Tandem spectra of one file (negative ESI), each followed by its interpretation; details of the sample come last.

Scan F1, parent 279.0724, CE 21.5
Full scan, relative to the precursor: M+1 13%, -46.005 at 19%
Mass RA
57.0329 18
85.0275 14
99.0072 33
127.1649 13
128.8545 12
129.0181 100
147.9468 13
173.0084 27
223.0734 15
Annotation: Ion formula C10H15O9-; adduct and structure open. RT 2.9 min.

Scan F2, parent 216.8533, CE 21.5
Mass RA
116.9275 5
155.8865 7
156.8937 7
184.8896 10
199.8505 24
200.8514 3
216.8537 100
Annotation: Likely inorganic or metal-containing ion. Estimated probability 0.80. RT 2.9 min.

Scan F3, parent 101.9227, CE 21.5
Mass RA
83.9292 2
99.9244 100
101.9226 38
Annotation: Likely inorganic or metal-containing ion. A better scan would help confirm this. Estimated probability 0.78. The spectrum may be mixed. RT 2.9 min.

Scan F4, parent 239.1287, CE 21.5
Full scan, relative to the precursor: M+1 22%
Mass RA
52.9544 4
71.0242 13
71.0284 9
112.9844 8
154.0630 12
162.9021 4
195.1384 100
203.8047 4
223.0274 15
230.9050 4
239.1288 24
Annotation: Likely formula C13H20O4 ([M-H]-, ion C13H19O4-). A better scan would help confirm this. Estimated probability 0.92. RT 2.9 min.
Chance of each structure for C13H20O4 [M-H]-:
  CC(C)CC(=O)C1=C(O)C(CC(C)C)OC1=O: 6%
  CC(C)(C)C(=O)C1(O)OC(=O)C=C1C(C)(C)C (in silico): 6%
  not listed: 88%
Assigned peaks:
  m/z 154.0630 C8H10O3-•
  m/z 195.1384 C12H19O2-
  m/z 239.1288 C13H19O4- (precursor)

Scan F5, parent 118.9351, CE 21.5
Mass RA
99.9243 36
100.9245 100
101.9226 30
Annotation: Likely inorganic or metal-containing ion. A better scan would help confirm this. Estimated probability 0.78. The spectrum may be mixed. RT 2.9 min.

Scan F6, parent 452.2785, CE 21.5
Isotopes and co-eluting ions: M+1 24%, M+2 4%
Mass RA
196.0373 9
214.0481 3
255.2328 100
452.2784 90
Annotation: Likely the lipid LPE 16:0 (C21H44NO7P, [M-H]-). Estimated probability 0.78. RT 2.9 min.
Assigned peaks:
  m/z 196.0373 C5H11NO5P-
  m/z 255.2328 C16H31O2-
  m/z 452.2784 C21H43NO7P- (precursor)

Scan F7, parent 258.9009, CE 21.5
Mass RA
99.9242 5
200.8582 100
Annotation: Likely inorganic or metal-containing ion. A better scan would help confirm this. Estimated probability 0.78. RT 2.9 min.

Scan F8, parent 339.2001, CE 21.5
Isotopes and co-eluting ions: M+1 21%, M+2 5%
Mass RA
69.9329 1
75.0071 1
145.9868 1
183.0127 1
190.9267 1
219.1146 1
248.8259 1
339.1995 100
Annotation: Best ion formula, uncertain: C19H31O3S-. A better scan would help confirm this. RT 2.9 min.

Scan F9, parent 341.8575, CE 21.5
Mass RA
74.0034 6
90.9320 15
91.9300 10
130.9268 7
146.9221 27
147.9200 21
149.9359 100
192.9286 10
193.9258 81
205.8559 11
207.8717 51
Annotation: Likely inorganic or metal-containing ion. Estimated probability 0.80. RT 2.9 min.

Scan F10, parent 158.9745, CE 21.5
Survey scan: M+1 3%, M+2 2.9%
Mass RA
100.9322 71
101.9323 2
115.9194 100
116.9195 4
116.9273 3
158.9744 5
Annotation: Likely inorganic or metal-containing ion. Estimated probability 0.80. RT 3.0 min.

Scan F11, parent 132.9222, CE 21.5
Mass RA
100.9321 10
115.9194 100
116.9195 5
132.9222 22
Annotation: Likely inorganic or metal-containing ion. A better scan would help confirm this. Estimated probability 0.78. RT 3.0 min.

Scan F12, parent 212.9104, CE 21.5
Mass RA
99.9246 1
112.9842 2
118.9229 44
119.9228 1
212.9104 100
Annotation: Likely inorganic or metal-containing ion. Estimated probability 0.80. RT 3.0 min.

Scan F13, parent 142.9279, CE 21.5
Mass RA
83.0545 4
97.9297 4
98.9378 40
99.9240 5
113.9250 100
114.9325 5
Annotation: Likely inorganic or metal-containing ion. Estimated probability 0.80. RT 3.0 min.

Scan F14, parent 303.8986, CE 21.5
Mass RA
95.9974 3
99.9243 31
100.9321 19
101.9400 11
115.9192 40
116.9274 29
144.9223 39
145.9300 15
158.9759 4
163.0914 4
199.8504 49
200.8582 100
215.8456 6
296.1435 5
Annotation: Likely inorganic or metal-containing ion. Estimated probability 0.80. RT 3.0 min.

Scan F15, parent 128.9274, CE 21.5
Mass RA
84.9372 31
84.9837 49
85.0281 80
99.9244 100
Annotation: Likely inorganic or metal-containing ion. Estimated probability 0.80. The spectrum may be mixed. RT 3.0 min.

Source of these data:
Sample origin: Solanum lycopersicum
MS platform: Thermo Q Exactive Plus Orbitrap
Preparation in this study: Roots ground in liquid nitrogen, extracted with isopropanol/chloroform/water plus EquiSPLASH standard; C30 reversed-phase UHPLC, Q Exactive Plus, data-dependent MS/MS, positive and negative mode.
This injection: strain: Moneymaker; treatment: hypoxia (48 h waterlogging); method: C30 reversed phase, negative mode; material: roots; extract: isopropanol/chloroform/methanol lipid extraction
Data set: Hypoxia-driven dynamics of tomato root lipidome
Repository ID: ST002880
